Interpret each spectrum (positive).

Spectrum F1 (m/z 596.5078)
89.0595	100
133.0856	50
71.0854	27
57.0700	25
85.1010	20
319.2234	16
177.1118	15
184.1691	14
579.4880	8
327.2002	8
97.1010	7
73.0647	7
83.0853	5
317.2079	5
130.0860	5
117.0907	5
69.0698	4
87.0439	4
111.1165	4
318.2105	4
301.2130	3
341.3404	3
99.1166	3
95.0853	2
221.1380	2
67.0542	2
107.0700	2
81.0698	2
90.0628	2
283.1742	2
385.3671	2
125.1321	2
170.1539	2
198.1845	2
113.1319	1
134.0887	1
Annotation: Tentatively CCCCCCCCCCCCCCCCCCOCCOCCOCCOCCOCCOCCOCCO or a related isomer (C32H66O8, [M+NH4]+). tR 9.4 min.
Fragment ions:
  m/z 327.2002 C14H31O8+
  m/z 184.1691 C11H22NO+
  m/z 117.0907 C6H13O2+
  m/z 97.1010 C7H13+
  m/z 87.0439 C4H7O2+
  m/z 85.1010 C6H13+
  m/z 83.0853 C6H11+
  m/z 73.0647 C4H9O+
  m/z 71.0854 C5H11+
  m/z 69.0698 C5H9+
  m/z 57.0700 C4H9+
Candidates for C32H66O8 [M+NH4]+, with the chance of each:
  CCCCCCCCCCCCCCCCCCOCCOCCOCCOCCOCCOCCOCCO (51%)
  none of these (49%)

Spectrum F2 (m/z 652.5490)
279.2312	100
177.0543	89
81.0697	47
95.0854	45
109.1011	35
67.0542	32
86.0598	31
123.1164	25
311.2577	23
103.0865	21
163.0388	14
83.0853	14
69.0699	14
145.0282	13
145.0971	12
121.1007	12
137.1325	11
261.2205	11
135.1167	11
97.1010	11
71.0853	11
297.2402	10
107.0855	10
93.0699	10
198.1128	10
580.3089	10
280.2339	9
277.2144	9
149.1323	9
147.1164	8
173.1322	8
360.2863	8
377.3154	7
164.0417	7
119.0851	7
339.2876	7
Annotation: Tentative composition C39H74NO6+. tR 9.5 min.
Fragment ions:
  m/z 339.2876 C21H39O3+
  m/z 311.2577 C19H35O3+
  m/z 279.2312 C18H31O2+
  m/z 261.2205 C18H29O+
  m/z 198.1128 C10H16NO3+
  m/z 177.0543 C10H9O3+
  m/z 173.1322 C13H17+
  m/z 163.0388 C9H7O3+
  m/z 149.1323 C11H17+
  m/z 147.1164 C11H15+
  m/z 145.0282 C9H5O2+
  m/z 137.1325 C10H17+
  m/z 135.1167 C10H15+
  m/z 123.1164 C9H15+
  m/z 119.0851 C9H11+
  m/z 109.1011 C8H13+
  m/z 107.0855 C8H11+
  m/z 97.1010 C7H13+
  m/z 95.0854 C7H11+
  m/z 93.0699 C7H9+
  m/z 83.0853 C6H11+
  m/z 81.0697 C6H9+
  m/z 71.0853 C5H11+
  m/z 69.0699 C5H9+
  m/z 67.0542 C5H7+

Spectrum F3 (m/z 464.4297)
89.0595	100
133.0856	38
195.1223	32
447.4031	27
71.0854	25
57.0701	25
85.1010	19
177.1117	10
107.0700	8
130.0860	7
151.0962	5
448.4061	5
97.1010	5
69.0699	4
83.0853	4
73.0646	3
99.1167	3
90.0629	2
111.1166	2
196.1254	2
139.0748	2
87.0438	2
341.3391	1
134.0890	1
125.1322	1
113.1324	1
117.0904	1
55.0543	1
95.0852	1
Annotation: Tentatively 2-[2-[2-(2-octadecoxyethoxy)ethoxy]ethoxy]ethanol, CCCCCCCCCCCCCCCCCCOCCOCCOCCOCCO or a related isomer (C26H54O5, [M+NH4]+). Class: Organooxygen compounds. tR 9.5 min.
Fragment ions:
  m/z 447.4031 C26H55O5+ loss of NH3
  m/z 195.1223 C8H19O5+
  m/z 151.0962 C6H15O4+
  m/z 107.0700 C4H11O3+
  m/z 97.1010 C7H13+
  m/z 85.1010 C6H13+
  m/z 83.0853 C6H11+
  m/z 71.0854 C5H11+
  m/z 69.0699 C5H9+
  m/z 57.0701 C4H9+
Candidates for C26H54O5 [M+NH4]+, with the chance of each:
  2-[2-[2-(2-octadecoxyethoxy)ethoxy]ethoxy]ethanol, CCCCCCCCCCCCCCCCCCOCCOCCOCCOCCO (67%)
  none of these (33%)

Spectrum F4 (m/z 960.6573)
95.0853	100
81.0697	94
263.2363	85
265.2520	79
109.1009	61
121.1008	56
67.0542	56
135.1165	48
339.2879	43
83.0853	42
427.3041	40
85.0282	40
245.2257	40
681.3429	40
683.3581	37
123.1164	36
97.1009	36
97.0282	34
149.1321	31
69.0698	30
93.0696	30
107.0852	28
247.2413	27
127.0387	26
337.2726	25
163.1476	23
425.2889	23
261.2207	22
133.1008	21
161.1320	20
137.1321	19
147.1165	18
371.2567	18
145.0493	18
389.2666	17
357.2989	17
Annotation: Tentative composition C51H94NO15+. tR 9.5 min.
Fragment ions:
  m/z 427.3041 C24H43O6+
  m/z 425.2889 C24H41O6+
  m/z 389.2666 C24H37O4+
  m/z 371.2567 C24H35O3+
  m/z 357.2989 C21H41O4+
  m/z 339.2879 C21H39O3+
  m/z 337.2726 C21H37O3+
  m/z 265.2520 C18H33O+
  m/z 263.2363 C18H31O+
  m/z 261.2207 C18H29O+
  m/z 247.2413 C18H31+
  m/z 245.2257 C18H29+
  m/z 163.1476 C12H19+
  m/z 161.1320 C12H17+
  m/z 149.1321 C11H17+
  m/z 147.1165 C11H15+
  m/z 145.0493 C6H9O4+
  m/z 137.1321 C10H17+
  m/z 135.1165 C10H15+
  m/z 133.1008 C10H13+
  m/z 127.0387 C6H7O3+
  m/z 123.1164 C9H15+
  m/z 109.1009 C8H13+
  m/z 107.0852 C8H11+
  m/z 97.1009 C7H13+
  m/z 97.0282 C5H5O2+
  m/z 95.0853 C7H11+
  m/z 93.0696 C7H9+
  m/z 85.0282 C4H5O2+
  m/z 83.0853 C6H11+
  m/z 81.0697 C6H9+
  m/z 69.0698 C5H9+
  m/z 67.0542 C5H7+

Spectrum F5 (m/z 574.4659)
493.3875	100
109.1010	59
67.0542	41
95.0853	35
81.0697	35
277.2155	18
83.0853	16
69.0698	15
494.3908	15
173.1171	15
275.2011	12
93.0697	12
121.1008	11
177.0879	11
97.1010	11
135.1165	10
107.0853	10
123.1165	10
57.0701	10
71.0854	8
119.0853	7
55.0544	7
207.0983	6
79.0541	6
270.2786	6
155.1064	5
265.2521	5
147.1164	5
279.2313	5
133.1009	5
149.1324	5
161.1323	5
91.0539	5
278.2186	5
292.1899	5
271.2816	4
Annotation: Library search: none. Formula candidates: C32H64NO7+ (score 0.73, explains 88%). Assuming C32H64NO7+: fragment formulas: 493.3875 C30H53O5+, 292.1899 C17H26NO3+, 279.2313 C18H31O2+, 277.2155 C18H29O2+, 270.2786 C17H36NO+, 265.2521 C18H33O+, 173.1171 C9H17O3+, 161.1323 C12H17+, 155.1064 C9H15O2+, 149.1324 C11H17+, 147.1164 C11H15+, 135.1165 C10H15+, 133.1009 C10H13+, 123.1165 C9H15+, 119.0853 C9H11+, 109.1010 C8H13+, 107.0853 C8H11+, 97.1010 C7H13+, 95.0853 C7H11+, 93.0697 C7H9+, 91.0539 C7H7+, 83.0853 C6H11+, 81.0697 C6H9+, 79.0541 C6H7+, 71.0854 C5H11+, 69.0698 C5H9+, 67.0542 C5H7+, 57.0701 C4H9+, 55.0544 C4H7+. tR 9.6 min.

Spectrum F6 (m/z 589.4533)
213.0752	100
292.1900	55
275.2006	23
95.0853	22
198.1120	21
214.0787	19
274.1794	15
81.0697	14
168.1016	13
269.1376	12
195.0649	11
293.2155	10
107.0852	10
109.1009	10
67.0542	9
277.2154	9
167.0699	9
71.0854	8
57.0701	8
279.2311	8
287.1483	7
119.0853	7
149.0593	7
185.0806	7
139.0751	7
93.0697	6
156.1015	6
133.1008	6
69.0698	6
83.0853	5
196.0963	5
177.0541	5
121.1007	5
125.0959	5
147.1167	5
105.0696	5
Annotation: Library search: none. Formula: undetermined. Fragments with one fitting formula: 156.1015 C8H14NO2+, 133.1008 C10H13+, 119.0853 C9H11+, 109.1009 C8H13+, 107.0852 C8H11+, 95.0853 C7H11+, 93.0697 C7H9+, 83.0853 C6H11+, 81.0697 C6H9+, 71.0854 C5H11+, 69.0698 C5H9+, 67.0542 C5H7+, 57.0701 C4H9+. tR 9.6 min.

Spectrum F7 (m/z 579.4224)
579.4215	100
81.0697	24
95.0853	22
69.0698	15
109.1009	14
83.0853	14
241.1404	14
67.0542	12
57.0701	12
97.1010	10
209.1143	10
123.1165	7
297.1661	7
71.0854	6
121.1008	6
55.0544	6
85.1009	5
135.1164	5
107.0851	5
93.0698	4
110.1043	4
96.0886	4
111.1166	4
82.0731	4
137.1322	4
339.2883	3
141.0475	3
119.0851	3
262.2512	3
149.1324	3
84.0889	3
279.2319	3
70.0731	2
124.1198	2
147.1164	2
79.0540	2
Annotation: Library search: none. Formula: undetermined. Fragments with one fitting formula: 149.1324 C11H17+, 147.1164 C11H15+, 137.1322 C10H17+, 135.1164 C10H15+, 123.1165 C9H15+, 119.0851 C9H11+, 111.1166 C8H15+, 109.1009 C8H13+, 107.0851 C8H11+, 97.1010 C7H13+, 95.0853 C7H11+, 93.0698 C7H9+, 85.1009 C6H13+, 83.0853 C6H11+, 81.0697 C6H9+, 79.0540 C6H7+, 71.0854 C5H11+, 69.0698 C5H9+, 67.0542 C5H7+, 57.0701 C4H9+, 55.0544 C4H7+. tR 9.6 min.

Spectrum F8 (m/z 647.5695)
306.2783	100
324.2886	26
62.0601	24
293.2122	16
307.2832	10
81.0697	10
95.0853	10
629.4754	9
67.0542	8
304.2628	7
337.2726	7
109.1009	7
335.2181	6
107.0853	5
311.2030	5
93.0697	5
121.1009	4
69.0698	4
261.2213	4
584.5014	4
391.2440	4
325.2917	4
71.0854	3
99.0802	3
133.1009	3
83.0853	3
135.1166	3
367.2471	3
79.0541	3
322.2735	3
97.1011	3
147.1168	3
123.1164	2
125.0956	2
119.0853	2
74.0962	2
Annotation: Tentative composition C40H75N2O4+. Another ion of the same compound would help confirm this. tR 9.6 min.
Fragment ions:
  m/z 337.2726 C21H37O3+
  m/z 324.2886 C20H38NO2+
  m/z 306.2783 C20H36NO+
  m/z 304.2628 C20H34NO+
  m/z 293.2122 C21H27N+•
  m/z 109.1009 C8H13+
  m/z 107.0853 C8H11+
  m/z 95.0853 C7H11+
  m/z 93.0697 C7H9+
  m/z 81.0697 C6H9+
  m/z 67.0542 C5H7+
  m/z 62.0601 C2H8NO+

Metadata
Organism: Alternaria
MS platform: Q Exactive
Sample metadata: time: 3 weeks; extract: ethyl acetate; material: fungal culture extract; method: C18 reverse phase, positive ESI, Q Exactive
Project: Chemical and Genetic Fungal Diversity
Keywords: LCMS, ALTERNARIA
MassIVE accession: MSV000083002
